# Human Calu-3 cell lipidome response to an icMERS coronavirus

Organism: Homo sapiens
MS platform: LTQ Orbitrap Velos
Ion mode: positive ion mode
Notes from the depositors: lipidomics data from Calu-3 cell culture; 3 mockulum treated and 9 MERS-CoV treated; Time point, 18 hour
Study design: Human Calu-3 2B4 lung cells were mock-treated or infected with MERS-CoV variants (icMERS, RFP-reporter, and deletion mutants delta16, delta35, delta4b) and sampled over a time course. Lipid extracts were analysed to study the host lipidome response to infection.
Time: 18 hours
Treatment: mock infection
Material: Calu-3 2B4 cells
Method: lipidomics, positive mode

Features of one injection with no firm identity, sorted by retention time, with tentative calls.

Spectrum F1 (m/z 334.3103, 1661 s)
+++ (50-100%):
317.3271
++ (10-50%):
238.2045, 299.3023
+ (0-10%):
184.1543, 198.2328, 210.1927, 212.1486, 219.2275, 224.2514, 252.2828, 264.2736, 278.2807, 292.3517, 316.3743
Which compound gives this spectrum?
Best ion formula, uncertain: C22H40NO+. Much of the strong signal is not assigned to this ion.

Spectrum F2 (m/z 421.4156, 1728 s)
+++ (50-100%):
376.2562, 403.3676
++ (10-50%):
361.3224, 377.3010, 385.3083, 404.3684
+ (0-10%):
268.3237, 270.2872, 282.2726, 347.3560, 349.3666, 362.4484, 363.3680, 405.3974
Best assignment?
Best ion formula, uncertain: C27H53N2O+. This ion alone may not settle the call.

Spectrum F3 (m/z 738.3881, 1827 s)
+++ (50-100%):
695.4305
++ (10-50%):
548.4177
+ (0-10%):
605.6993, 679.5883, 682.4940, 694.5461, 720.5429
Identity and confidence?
Best ion formula, uncertain: C42H57KN3O6+. This ion alone may not settle the call.
